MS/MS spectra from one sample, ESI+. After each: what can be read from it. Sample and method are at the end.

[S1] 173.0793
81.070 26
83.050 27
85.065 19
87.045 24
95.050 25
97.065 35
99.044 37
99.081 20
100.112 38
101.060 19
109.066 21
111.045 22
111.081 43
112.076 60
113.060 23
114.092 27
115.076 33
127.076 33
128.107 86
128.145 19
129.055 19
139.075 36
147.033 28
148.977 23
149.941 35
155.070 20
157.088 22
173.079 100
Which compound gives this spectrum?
By mass alone: 155.070 C8H11O3+, 129.055 C6H9O3+, 127.076 C7H11O2+, 115.076 C6H11O2+, 113.060 C6H9O2+, 111.081 C7H11O+, 101.060 C5H9O2+, 99.081 C6H11O+, 99.044 C5H7O2+, 97.065 C6H9O+, 87.045 C4H7O2+. RT 32 s.

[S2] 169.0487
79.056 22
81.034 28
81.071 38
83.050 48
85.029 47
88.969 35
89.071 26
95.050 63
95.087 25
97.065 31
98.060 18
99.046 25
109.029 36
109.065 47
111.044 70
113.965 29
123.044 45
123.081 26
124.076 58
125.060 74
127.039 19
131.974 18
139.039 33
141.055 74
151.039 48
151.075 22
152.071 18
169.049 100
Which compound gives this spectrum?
The ion is C8H9O4+. This scan alone may not settle the call. RT 32 s.
Assigned peaks: 81.034 = C5H5O+ (loss of C3H4O3); 81.071 = C6H9+ (loss of C2O4); 83.050 = C5H7O+ (loss of C3H2O3); 85.029 = C4H5O2+ (loss of C4H4O2); 95.050 = C6H7O+ (loss of C2H2O3); 97.065 = C6H9O+ (loss of C2O3); 109.029 = C6H5O2+ (loss of C2H4O2); 111.044 = C6H7O2+ (loss of C2H2O2); 123.044 = C7H7O2+ (loss of CH2O2); 125.060 = C7H9O2+ (loss of CO2); 127.039 = C6H7O3+ (loss of C2H2O); 139.039 = C7H7O3+ (loss of CH2O); 141.055 = C7H9O3+ (loss of CO); 151.039 = C8H7O3+ (loss of H2O); 169.049 = C8H9O4+ precursor

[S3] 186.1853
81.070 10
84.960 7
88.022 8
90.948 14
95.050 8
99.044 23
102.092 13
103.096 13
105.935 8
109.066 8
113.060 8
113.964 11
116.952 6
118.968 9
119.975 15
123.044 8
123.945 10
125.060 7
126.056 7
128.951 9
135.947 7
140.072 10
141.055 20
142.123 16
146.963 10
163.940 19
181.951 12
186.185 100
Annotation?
The ion is C11H24NO+. This scan alone may not settle the call. RT 32 s.

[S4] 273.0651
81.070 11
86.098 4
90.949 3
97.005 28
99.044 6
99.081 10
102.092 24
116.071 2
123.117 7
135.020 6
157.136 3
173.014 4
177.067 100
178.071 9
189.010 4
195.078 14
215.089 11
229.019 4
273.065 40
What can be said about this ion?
By mass alone: 102.092 C5H12NO+, 99.081 C6H11O+, 99.044 C5H7O2+, 81.070 C6H9+. RT 33 s.

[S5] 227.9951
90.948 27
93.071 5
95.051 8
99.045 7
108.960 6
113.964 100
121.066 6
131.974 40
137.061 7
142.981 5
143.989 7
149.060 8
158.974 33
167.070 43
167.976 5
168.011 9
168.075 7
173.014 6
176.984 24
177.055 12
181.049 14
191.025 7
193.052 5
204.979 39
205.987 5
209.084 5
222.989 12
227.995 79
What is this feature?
Probably not a sample metabolite as such: iron adduct ion, FeC7H10NO4+. RT 33 s.

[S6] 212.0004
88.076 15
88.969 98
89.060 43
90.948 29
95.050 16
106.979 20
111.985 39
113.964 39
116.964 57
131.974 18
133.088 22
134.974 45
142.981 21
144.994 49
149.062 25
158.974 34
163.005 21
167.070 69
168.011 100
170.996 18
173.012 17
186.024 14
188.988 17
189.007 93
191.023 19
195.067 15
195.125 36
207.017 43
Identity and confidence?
Probably not a sample metabolite as such: iron adduct ion, FeC7H10NO3+. This scan alone may not settle the call. RT 34 s.

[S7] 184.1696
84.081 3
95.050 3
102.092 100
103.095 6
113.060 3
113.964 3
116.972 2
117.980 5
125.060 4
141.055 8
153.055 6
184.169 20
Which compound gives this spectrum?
C11H22NO+; most likely C11H21NO as [M+H]+. No structure assigned. RT 34 s.
Assigned peaks: 102.092 = C5H12NO+ (loss of C6H10); 184.169 = C11H22NO+ precursor

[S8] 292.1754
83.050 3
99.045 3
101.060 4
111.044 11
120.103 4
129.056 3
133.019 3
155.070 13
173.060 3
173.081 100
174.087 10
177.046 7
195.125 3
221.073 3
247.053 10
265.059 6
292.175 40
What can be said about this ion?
Ranked ion formulas (unconfirmed): C13H26NO6+ (43% of fragment height). If C13H26NO6+: assigned ions: 173.081 C8H13O4+, 155.070 C8H11O3+, 111.044 C6H7O2+, 101.060 C5H9O2+. RT 34 s.

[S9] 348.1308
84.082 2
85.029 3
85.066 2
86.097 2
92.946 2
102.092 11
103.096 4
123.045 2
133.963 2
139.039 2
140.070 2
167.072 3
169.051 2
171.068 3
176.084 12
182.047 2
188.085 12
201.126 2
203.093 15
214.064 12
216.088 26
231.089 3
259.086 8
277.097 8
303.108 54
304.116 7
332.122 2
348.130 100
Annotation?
[M+H]+ of C15H17N5O5; probably Kinetin Riboside, OCC1OC(n2cnc3c(NCc4ccco4)ncnc32)C(O)C1O or a near isomer. RT 34 s.
Candidates for C15H17N5O5 [M+H]+, with the chance of each: 0.47 Kinetin Riboside, OCC1OC(n2cnc3c(NCc4ccco4)ncnc32)C(O)C1O; 0.06 CC#Cc1nc(N)c2c(C(N)=O)cn(C3OC(CO)C(O)C3O)c2n1; 0.47 other
Assigned peaks: 85.029 = C4H5O2+; 86.097 = C5H12N+; 102.092 = C5H12NO+; 169.051 = C9H5N4+; 171.068 = C9H7N4+; 176.084 = C11H12O2+•; 203.093 = C10H11N4O+; 216.088 = C10H10N5O+; 259.086 = C15H9N5+•; 277.097 = C15H11N5O+•; 303.108 = C14H15N4O4+ (loss of CH3NO); 304.116 = C14H16N4O4+•; 348.130 = C15H18N5O5+ precursor

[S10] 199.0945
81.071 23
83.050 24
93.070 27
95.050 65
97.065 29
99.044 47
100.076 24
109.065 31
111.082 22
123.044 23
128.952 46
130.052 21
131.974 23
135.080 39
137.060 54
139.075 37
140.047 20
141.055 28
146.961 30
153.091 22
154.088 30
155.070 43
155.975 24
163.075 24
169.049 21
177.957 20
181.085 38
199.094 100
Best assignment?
Precursor loses H2O to 181.085. By mass alone: 155.070 C8H11O3+, 141.055 C7H9O3+, 135.080 C9H11O+, 123.044 C7H7O2+. RT 35 s.

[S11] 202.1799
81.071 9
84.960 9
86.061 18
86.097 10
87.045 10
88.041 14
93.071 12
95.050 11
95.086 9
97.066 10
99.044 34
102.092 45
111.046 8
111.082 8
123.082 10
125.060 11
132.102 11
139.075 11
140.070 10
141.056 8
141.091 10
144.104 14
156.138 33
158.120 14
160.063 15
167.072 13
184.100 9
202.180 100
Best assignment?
C11H24NO2+; most likely C11H23NO2 as [M+H]+. No structure assigned. RT 36 s.

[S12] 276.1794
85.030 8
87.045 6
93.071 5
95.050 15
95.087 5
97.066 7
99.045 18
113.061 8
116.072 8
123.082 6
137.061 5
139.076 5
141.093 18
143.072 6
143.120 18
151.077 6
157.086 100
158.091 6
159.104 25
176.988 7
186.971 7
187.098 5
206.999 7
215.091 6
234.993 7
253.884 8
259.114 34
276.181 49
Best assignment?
Tentative composition C13H26NO5+. RT 36 s.
Assigned peaks: 87.045 = C4H7O2+; 95.050 = C6H7O+; 95.087 = C7H11+; 113.061 = C6H9O2+; 123.082 = C8H11O+; 139.076 = C8H11O2+; 157.086 = C8H13O3+; 159.104 = C11H13N+•; 276.181 = C13H26NO5+ precursor

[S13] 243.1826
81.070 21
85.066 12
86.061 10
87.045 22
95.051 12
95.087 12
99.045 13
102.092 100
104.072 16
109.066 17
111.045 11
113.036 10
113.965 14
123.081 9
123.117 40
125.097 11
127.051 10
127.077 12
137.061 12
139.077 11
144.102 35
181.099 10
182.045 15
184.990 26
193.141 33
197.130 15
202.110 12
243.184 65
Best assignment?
By mass alone: 144.102 C7H14NO2+, 123.117 C9H15+, 102.092 C5H12NO+, 81.070 C6H9+. RT 36 s.

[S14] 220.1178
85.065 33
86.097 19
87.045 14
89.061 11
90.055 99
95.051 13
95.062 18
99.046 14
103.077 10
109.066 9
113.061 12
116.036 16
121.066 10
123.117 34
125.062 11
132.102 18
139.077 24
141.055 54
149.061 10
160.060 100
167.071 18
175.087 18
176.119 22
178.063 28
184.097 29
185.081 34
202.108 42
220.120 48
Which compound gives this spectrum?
C9H18NO5+; most likely C9H17NO5 as [M+H]+. No structure assigned. RT 36 s.
Assigned peaks: 85.065 = C5H9O+; 86.097 = C5H12N+; 90.055 = C3H8NO2+; 132.102 = C6H14NO2+ (loss of C3H4O3); 141.055 = C7H9O3+ (loss of C2H9NO2); 160.060 = C6H10NO4+ (loss of C3H8O); 167.071 = C9H11O3+ (loss of 2 H2O + NH3); 184.097 = C9H14NO3+ (loss of 2 H2O); 185.081 = C9H13O4+ (loss of H2O + NH3); 202.108 = C9H16NO4+ (loss of H2O); 220.120 = C9H18NO5+ precursor

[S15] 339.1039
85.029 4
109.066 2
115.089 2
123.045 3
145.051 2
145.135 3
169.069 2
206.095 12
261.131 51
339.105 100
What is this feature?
Tentative composition C14H20NaO8+. This scan alone may not settle the call. RT 37 s.

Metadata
Organism or sample type: Homo sapiens
MS platform: Q Exactive
Preparation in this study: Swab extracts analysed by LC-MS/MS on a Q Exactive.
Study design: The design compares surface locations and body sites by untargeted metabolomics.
Material: skin swab
Area: left
Study: MS Human habitat Group 3
